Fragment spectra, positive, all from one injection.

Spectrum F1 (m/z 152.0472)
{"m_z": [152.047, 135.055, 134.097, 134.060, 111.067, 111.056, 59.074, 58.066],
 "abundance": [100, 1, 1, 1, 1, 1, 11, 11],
 "label": ["C6H11KNO+ precursor", "", "", "", "", "", "", "C3H8N+ (C3H3KO lost)"]}
-> Tentatively Caprolactam, OC1=NCCCCC1 (C6H11NO, [M+K]+). This ion alone may not settle the call. Confidence 0.65. It comes off at 442 s. Collision energy 35.

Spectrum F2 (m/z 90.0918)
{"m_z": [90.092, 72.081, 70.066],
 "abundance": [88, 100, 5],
 "label": ["C4H12NO+ precursor", "C4H10N+ (H2O lost)", ""]}
-> Tentatively Dimethylethanolamine, CN(C)CCO or a related isomer (C4H11NO, [M+H]+). Class: Organonitrogen compounds. Confidence 0.52. It comes off at 454 s. Collision energy 35.
Candidates for C4H11NO [M+H]+, with the chance of each: Dimethylethanolamine, CN(C)CCO (23%); not listed (77%)

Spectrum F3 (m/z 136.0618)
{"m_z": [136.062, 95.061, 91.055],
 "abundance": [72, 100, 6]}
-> Best ion formula, uncertain: C5H6N5+. The call may need more than this one scan. The spectrum may be mixed. It comes off at 428 s. Collision energy 35.

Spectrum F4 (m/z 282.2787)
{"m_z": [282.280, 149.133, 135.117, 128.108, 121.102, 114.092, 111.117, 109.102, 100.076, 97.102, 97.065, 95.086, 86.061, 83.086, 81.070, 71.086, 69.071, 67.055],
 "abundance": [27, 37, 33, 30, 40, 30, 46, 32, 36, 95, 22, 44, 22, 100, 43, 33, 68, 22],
 "label": ["C18H36NO+ precursor", "C11H17+", "C10H15+", "C7H14NO+", "C9H13+", "C6H12NO+", "C8H15+", "C8H13+", "C5H10NO+", "C7H13+", "C6H9O+", "C7H11+", "C4H8NO+", "C6H11+", "C6H9+", "C5H11+", "C5H9+", "C5H7+"]}
-> C18H36NO+; most likely C18H35NO as [M+H]+. No structure assigned. Class: Fatty Acyls. Confidence 0.73. It comes off at 432 s. Collision energy 35.

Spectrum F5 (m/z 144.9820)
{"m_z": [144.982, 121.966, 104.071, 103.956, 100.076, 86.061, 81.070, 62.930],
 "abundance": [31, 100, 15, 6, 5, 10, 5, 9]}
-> Reads as inorganic or metal-containing ion. A better scan would help confirm this. Confidence 0.78. It comes off at 426 s. Collision energy 35.

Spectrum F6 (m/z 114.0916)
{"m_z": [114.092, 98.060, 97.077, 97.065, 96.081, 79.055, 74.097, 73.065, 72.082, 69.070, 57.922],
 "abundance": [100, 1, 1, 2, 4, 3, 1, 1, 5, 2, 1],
 "label": ["C6H12NO+ precursor", "C5H8NO+ (CH4 lost)", "", "C6H9O+ (NH3 lost)", "C6H10N+ (H2O lost)", "C6H7+ (H2O + NH3 lost)", "", "C4H9O+ (C2H3N lost)", "C4H10N+ (C2H2O lost)", "C5H9+ (CH3NO lost)", ""]}
-> Tentatively Caprolactam, OC1=NCCCCC1 (C6H11NO, [M+H]+). Confidence 0.68. It comes off at 450 s. Collision energy 35.
Candidates for C6H11NO [M+H]+, with the chance of each: Caprolactam, OC1=NCCCCC1 (68%); not listed (32%)

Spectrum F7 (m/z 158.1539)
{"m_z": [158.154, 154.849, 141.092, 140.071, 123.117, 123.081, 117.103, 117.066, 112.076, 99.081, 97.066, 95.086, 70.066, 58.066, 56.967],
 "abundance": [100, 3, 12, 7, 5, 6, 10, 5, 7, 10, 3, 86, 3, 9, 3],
 "label": ["C9H20NO+ precursor", "", "", "", "C9H15+ (H2O + NH3 lost)", "", "", "", "", "C6H11O+ (C3H9N lost)", "", "C7H11+ (C2H9NO lost)", "", "C3H8N+", ""]}
-> Best ion formula, uncertain: C9H20NO+. The call may need more than this one scan. Confidence 0.79. The spectrum may be mixed. It comes off at 446 s. Collision energy 35.
Candidates for C9H19NO [M+H]+, with the chance of each: 2,2,6,6-Tetramethyl-4-piperidinol, CC1(C)CC(O)CC(C)(C)N1 (39%); 6-ethyl-2,2-dimethylpiperidin-4-ol, CCC1CC(O)CC(C)(C)N1 (3%); not listed (58%)

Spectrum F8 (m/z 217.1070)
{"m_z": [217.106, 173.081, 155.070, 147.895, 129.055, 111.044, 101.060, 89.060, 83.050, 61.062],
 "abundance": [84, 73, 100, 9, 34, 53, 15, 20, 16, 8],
 "label": ["C10H17O5+ precursor", "C8H13O4+ (C2H4O lost)", "C8H11O3+ (C2H6O2 lost)", "", "C6H9O3+ (C4H8O2 lost)", "C6H7O2+", "C5H9O2+", "C4H9O2+", "C5H7O+", ""]}
-> Tentatively Lactone G (AA-DEG), O=C1CCCCC(=O)OCCOCCO1 (C10H16O5, [M+H]+). Confidence 0.61. It comes off at 434 s. Collision energy 35.
Candidates for C10H16O5 [M+H]+, with the chance of each: Lactone G (AA-DEG), O=C1CCCCC(=O)OCCOCCO1 (61%); not listed (39%)

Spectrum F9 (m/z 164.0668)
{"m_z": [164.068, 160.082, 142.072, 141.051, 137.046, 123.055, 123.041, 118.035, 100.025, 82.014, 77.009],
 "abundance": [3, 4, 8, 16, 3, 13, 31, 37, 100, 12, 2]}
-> Probably not a sample metabolite as such: magnesium adduct ion, MgC6H10N3O+. Confidence 0.56. It comes off at 424 s. Collision energy 35.

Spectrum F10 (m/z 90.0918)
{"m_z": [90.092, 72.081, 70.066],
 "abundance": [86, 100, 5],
 "label": ["C4H12NO+ precursor", "C4H10N+ (H2O lost)", ""]}
-> Tentatively Dimethylethanolamine, CN(C)CCO or a related isomer (C4H11NO, [M+H]+). Class: Organonitrogen compounds. Confidence 0.52. It comes off at 430 s. Collision energy 35.
Candidates for C4H11NO [M+H]+, with the chance of each: Dimethylethanolamine, CN(C)CCO (45%); not listed (55%)

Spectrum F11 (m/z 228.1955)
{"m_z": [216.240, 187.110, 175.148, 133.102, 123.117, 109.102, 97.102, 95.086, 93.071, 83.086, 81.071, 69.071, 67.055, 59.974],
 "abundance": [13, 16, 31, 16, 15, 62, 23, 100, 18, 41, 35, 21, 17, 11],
 "label": ["", "", "C13H19+ (2 H2O + NH3 lost)", "C10H13+ (C3H13NO2 lost)", "C9H15+", "C8H13+", "C7H13+", "C7H11+", "C7H9+", "C6H11+", "C6H9+", "C5H9+", "C5H7+", ""]}
-> Composition C13H26NO2+; not identified further. A better scan would help confirm this. Confidence 0.96. It comes off at 438 s. Collision energy 35.

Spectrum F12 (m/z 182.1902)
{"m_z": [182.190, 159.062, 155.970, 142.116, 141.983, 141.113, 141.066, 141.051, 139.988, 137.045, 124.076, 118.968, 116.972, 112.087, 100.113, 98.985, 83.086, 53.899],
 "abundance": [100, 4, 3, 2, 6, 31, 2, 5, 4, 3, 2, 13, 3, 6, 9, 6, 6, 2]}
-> Best ion formula, uncertain: C12H24N+. It comes off at 426 s. Collision energy 35.

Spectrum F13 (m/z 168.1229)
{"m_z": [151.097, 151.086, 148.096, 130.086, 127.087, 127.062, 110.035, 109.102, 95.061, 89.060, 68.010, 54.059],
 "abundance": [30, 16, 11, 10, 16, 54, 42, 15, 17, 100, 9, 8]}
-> Tentatively Triethylene glycol, OCCOCCOCCO or a related isomer (C6H14O4, [M+NH4]+). It comes off at 448 s. Collision energy 35.

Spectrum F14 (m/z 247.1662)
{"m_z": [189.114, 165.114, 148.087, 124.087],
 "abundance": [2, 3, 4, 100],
 "label": ["", "", "C8H10N3+ (C4H9N3 lost)", "C6H10N3+"]}
-> Best ion formula, uncertain: C12H19N6+. The call may need more than this one scan. Confidence 0.83. It comes off at 436 s. Collision energy 35.

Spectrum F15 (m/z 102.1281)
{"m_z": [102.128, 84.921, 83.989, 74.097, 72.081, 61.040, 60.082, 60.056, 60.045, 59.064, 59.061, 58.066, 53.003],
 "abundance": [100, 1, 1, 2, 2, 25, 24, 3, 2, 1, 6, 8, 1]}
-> Best ion formula, uncertain: C6H16N+. The call may need more than this one scan. It comes off at 446 s. Collision energy 35.

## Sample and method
Sample metadata: a blank or control run
